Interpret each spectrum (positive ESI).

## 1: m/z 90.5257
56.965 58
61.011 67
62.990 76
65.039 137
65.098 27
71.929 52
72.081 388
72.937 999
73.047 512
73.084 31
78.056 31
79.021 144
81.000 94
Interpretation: No confident match or formula. Elutes at 3.8 min.

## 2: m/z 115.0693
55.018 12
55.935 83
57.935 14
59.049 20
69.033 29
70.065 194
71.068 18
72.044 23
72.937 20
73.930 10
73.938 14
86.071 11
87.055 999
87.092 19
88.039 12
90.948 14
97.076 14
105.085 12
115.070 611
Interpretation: Ion formula probably C4H8N3O+. The selected precursor is its M+1 isotope peak. Elutes at 3.8 min.

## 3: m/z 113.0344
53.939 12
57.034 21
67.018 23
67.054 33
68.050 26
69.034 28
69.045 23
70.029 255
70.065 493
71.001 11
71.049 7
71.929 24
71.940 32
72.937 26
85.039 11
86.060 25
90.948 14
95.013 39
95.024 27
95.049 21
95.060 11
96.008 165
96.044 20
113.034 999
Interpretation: C4H5N2O2+; most likely C4H4N2O2 as [M+H]+. No structure assigned. Elutes at 3.8 min.

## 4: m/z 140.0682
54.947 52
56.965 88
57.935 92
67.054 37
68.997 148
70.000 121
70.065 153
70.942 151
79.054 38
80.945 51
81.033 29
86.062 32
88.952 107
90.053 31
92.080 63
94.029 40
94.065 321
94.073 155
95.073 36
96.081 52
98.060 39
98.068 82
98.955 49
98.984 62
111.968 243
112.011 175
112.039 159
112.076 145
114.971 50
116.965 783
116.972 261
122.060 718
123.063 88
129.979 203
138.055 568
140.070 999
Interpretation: C7H10NO2+; most likely C7H9NO2 as [M+H]+. No structure assigned. Elutes at 3.9 min.

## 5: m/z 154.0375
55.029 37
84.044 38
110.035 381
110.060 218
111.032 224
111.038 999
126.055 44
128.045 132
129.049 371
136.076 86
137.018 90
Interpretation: Neutral losses: HNCO to 111.032. By mass alone: 110.035 C4H4N3O+. Elutes at 3.9 min.

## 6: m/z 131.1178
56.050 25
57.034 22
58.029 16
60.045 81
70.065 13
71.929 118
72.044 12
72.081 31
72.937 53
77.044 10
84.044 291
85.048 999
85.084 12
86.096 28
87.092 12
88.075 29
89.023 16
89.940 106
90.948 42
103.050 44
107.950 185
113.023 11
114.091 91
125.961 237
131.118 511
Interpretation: Ion formula probably C6H15N2O+. Much of the strong signal is not assigned to this ion. Elutes at 3.9 min.

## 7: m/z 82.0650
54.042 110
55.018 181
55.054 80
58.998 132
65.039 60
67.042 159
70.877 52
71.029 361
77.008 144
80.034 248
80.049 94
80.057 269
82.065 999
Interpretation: Neutral losses: NH3 to 65.039, HCN to 55.054. By mass alone: 80.049 C5H6N+, 65.039 C5H5+, 55.054 C4H7+. Elutes at 3.9 min.

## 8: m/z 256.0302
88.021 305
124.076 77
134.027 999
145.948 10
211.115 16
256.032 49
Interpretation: Ion formula probably C7H14NO5S2+. A better scan would help confirm this. Elutes at 3.9 min.
Peaks: 88.021 = C3H6NS+ loss of C4H8O5S; 124.076 = C7H10NO+ loss of H4O4S2; 134.027 = C4H8NO2S+ loss of C3H6O3S; 256.032 = C7H14NO5S2+ (precursor)
Candidates for C7H13NO5S2 [M+H]+, with the chance of each: 10% CNC(CSSCC(O)C(=O)O)C(=O)O (in silico); 90% none of these

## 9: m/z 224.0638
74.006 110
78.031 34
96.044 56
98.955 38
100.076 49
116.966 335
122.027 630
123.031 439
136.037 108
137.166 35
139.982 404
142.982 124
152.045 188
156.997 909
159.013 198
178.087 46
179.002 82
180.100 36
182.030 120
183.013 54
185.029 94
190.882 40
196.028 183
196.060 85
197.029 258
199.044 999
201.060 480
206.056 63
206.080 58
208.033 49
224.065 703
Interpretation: Ion formula C7H11N3NaO4+; adduct and structure open. This ion alone may not settle the call. Much of the strong signal is not assigned to this ion. Elutes at 3.9 min.

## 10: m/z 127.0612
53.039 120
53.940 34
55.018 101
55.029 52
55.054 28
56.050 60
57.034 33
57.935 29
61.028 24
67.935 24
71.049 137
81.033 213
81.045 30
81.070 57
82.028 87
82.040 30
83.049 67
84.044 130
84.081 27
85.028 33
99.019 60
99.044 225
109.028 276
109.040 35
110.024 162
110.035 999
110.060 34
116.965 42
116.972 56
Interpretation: C4H7N4O+; most likely C4H6N4O as [M+H]+. No structure assigned. Elutes at 4.0 min.

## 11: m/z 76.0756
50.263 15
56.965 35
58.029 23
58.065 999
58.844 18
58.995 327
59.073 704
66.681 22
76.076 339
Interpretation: Tentatively Trimethylamine N-oxide, C[N+](C)(C)[O-] (C3H9NO, [M+H]+). Likely class: Organonitrogen compounds. Elutes at 4.0 min.
Peaks: 58.065 = C3H8N+ loss of H2O; 76.076 = C3H10NO+ (precursor)
Candidates for C3H9NO [M+H]+, with the chance of each: 54% Trimethylamine N-oxide, C[N+](C)(C)[O-]; 46% none of these

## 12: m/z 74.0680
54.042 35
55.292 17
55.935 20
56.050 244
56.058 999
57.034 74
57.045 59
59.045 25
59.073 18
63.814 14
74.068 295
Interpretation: Ion formula C4H9O+; adduct and structure open. The selected precursor is its M+1 isotope peak. Elutes at 4.0 min.

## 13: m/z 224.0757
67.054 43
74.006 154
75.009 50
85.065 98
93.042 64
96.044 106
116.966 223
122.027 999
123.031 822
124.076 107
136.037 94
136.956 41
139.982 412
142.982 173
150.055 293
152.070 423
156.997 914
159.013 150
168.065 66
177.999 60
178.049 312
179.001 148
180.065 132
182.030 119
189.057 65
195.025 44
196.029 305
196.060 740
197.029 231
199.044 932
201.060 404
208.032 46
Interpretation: Neutral losses: C3H6 to 182.030. By mass alone: 152.070 C8H10NO2+, 124.076 C7H10NO+, 96.044 C5H6NO+, 85.065 C5H9O+. Elutes at 4.0 min.

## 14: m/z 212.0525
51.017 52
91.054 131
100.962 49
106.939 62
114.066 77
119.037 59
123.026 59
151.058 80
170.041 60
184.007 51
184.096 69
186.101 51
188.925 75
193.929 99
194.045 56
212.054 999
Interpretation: Ion formula probably C7H11NNaO5+. A better scan would help confirm this. Elutes at 4.0 min.

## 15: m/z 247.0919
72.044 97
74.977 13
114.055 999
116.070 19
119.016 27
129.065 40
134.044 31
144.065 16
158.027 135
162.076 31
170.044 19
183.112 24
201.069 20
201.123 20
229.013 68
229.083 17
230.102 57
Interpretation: Formula candidates: C9H15N2O6+, score 0.91. The first would be C9H14N2O6 as [M+H]+. If C9H15N2O6+: fragment formulas: 129.065 C5H9N2O2+, 114.055 C5H8NO2+, 72.044 C3H6NO+. Elutes at 4.0 min.

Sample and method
Source: Homo sapiens
Preparation in this study: UHPLC-MS/MS on Vanquish with Q-Exactive Orbitrap, positive polarity, data-dependent MS2 with different intensity/exclusion settings (IE0, IE1, IE2); pooled reference materials.
Material: urine
Treatment: smokers
Method: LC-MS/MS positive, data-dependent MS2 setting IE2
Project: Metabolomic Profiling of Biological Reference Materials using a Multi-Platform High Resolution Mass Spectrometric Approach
